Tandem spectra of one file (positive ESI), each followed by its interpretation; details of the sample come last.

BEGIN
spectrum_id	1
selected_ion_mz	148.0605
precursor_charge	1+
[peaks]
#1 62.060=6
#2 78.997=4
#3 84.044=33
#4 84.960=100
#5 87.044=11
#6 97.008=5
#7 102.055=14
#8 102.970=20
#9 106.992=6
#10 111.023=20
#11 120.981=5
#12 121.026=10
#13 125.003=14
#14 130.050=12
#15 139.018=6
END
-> Composition C5H10NO4+; not identified further. Much of the strong signal is not assigned to this ion. tR 55 s.

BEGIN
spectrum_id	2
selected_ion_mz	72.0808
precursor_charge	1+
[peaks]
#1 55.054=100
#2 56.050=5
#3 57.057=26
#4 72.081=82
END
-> Composition C4H10N+; not identified further. Confidence 1.00. tR 55 s.
Peak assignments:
  72.081 precursor
  56.050 C3H6N+ (CH4 lost)
  55.054 C4H7+ (NH3 lost)

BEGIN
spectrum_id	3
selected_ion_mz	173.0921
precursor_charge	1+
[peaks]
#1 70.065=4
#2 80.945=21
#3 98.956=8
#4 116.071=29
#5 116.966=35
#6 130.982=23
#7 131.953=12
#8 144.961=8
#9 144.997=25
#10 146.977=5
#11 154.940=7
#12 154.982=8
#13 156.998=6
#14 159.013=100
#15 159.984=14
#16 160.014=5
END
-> Best ion formula, uncertain: C7H13N2O3+. Much of the strong signal is not assigned to this ion. tR 55 s.

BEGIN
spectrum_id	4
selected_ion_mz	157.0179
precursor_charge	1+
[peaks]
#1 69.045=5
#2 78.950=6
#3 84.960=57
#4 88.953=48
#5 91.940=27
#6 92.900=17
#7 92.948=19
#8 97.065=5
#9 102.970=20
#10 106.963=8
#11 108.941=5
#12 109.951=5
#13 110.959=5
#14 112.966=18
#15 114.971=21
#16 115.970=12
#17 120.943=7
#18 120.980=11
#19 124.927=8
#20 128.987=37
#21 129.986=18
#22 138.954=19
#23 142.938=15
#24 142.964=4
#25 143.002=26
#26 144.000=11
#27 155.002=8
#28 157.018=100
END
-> Likely inorganic or metal-containing ion. Confidence 0.80. tR 55 s.

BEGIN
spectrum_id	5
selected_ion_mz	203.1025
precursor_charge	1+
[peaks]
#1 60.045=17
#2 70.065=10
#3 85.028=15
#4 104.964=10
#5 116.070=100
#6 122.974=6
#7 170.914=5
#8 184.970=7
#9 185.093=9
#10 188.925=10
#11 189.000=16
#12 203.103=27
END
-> Tentatively Ser-Pro, NC(CO)C(=O)N1CCCC1C(=O)O or a related isomer (C8H14N2O4, [M+H]+). Class: Carboxylic acids and derivatives. Confidence 0.65. tR 55 s.
Possible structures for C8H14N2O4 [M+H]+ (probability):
  Ser-Pro, NC(CO)C(=O)N1CCCC1C(=O)O 65%
  other 35%
Peak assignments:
  203.103 precursor
  185.093 C8H13N2O3+ (H2O lost)
  116.070 C5H10NO2+ (C3H5NO2 lost)
  85.028 C4H5O2+
  70.065 C4H8N+
  60.045 C2H6NO+

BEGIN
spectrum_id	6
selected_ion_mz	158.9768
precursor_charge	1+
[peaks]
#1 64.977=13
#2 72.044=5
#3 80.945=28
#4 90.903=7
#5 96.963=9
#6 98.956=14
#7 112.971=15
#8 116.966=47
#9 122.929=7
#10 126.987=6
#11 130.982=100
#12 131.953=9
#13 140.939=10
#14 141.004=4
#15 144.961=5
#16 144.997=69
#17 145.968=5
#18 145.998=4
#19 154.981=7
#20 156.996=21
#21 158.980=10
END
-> Likely inorganic or metal-containing ion. Confidence 0.80. tR 55 s.

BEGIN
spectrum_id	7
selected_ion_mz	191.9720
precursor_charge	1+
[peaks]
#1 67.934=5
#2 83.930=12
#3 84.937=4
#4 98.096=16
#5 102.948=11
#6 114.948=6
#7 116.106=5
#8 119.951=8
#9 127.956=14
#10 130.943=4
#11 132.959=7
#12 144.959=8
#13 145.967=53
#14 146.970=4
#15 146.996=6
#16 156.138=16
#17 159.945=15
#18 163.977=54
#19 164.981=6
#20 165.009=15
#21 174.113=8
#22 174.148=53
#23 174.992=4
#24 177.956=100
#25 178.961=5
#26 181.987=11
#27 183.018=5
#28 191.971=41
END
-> Likely inorganic or metal-containing ion. Confidence 0.80. tR 56 s.

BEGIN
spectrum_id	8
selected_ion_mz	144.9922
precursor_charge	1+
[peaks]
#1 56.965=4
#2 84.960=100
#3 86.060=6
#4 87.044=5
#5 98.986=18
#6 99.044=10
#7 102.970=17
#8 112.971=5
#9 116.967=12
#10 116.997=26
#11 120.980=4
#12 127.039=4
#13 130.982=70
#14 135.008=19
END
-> Likely inorganic or metal-containing ion. Confidence 0.80. tR 56 s.

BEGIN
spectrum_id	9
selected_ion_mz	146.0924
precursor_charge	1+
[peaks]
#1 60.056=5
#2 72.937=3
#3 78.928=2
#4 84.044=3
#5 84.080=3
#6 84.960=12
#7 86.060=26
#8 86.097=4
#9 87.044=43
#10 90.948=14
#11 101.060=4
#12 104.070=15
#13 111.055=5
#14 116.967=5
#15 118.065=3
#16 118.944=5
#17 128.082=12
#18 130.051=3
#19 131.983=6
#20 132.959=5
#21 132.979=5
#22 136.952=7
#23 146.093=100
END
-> [M+H]+ of C5H11N3O2; best candidate, uncertain: 4-guanidinobutanoic acid, NC(N)=NCCCC(=O)O. Class: Carboxylic acids and derivatives. Confidence 0.55. tR 56 s.
Possible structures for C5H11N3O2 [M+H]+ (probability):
  4-guanidinobutanoic acid, NC(N)=NCCCC(=O)O 55%
  4-(hydrazinylmethylideneamino)butanoic acid, NN=CNCCCC(=O)O 20%
  other 25%
Peak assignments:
  146.093 precursor
  128.082 C5H10N3O+ (H2O lost)
  111.055 C5H7N2O+ (H2O + NH3 lost)
  104.070 C4H10NO2+ (CH2N2 lost)
  87.044 C4H7O2+ (CH5N3 lost)
  86.060 C4H8NO+ (CH4N2O lost)
  84.044 C4H6NO+ (CH6N2O lost)

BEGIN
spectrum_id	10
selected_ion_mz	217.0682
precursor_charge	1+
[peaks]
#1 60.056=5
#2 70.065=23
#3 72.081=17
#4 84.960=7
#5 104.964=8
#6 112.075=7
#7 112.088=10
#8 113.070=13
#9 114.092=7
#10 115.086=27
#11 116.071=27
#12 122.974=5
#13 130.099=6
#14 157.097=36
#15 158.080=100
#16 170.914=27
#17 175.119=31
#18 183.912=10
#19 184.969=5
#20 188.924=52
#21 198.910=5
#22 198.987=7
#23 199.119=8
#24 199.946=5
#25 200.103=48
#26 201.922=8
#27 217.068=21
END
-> Not annotated. tR 57 s.

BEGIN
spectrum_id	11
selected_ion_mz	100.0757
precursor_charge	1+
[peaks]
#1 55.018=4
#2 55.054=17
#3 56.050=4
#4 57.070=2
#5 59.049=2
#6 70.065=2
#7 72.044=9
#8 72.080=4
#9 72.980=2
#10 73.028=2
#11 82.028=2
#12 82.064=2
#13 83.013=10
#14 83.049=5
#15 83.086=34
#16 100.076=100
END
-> Composition C5H10NO+; not identified further. tR 57 s.

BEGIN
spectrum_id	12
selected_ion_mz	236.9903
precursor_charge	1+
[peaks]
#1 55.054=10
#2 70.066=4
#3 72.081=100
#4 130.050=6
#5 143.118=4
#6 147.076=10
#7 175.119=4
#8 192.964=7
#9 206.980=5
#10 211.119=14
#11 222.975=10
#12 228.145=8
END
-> Likely inorganic or metal-containing ion. A better scan would help confirm this. Confidence 0.78. tR 57 s.

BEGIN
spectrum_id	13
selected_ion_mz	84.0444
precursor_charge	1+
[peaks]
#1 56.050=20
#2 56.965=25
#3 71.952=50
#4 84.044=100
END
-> Composition C4H6NO+; not identified further. Another ion of the same compound would help confirm this. tR 57 s.

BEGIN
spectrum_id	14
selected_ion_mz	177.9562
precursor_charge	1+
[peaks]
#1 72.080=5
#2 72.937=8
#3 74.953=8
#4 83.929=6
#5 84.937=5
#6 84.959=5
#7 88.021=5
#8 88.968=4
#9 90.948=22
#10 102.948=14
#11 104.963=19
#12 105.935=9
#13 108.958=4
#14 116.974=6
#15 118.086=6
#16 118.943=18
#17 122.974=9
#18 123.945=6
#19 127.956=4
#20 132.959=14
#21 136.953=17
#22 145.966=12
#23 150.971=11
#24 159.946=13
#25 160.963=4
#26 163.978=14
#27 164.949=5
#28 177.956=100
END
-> Likely inorganic or metal-containing ion. Confidence 0.80. tR 58 s.

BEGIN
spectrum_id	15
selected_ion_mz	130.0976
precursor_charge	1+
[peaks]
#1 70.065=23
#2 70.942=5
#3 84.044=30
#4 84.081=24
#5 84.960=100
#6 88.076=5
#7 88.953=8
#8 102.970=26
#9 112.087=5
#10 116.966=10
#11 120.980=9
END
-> Best ion formula, uncertain: C5H12N3O+. Much of the strong signal is not assigned to this ion. tR 58 s.

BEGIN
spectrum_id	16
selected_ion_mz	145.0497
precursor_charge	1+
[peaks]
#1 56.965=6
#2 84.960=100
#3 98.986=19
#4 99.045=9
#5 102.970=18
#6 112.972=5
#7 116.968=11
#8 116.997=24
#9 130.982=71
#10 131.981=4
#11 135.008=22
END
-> Best ion formula, uncertain: C6H9O4+. Much of the strong signal is not assigned to this ion. tR 58 s.

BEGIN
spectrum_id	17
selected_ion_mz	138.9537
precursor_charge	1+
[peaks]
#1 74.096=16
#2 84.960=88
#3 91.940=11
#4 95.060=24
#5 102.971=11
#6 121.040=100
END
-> Likely inorganic or metal-containing ion. A better scan would help confirm this. Confidence 0.78. tR 58 s.

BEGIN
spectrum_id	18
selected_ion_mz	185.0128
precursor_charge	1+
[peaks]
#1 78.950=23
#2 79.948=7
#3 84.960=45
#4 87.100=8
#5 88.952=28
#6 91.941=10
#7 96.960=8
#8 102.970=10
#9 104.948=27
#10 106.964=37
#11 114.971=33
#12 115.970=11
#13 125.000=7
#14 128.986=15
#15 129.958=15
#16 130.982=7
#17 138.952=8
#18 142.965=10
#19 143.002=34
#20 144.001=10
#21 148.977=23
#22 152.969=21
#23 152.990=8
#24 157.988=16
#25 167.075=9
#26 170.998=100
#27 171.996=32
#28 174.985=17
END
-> Likely inorganic or metal-containing ion. Confidence 0.80. tR 58 s.

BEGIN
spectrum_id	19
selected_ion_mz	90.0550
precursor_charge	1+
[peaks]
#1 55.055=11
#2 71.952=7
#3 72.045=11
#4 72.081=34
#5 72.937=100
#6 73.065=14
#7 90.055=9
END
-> Likely formula C3H7NO2 ([M+H]+, ion C3H8NO2+). Much of the strong signal is not assigned to this ion. tR 59 s.

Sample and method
Species: Mus musculus
Mass spectrometer: Q Exactive HF
Sample: material: pancreatic islets
Study: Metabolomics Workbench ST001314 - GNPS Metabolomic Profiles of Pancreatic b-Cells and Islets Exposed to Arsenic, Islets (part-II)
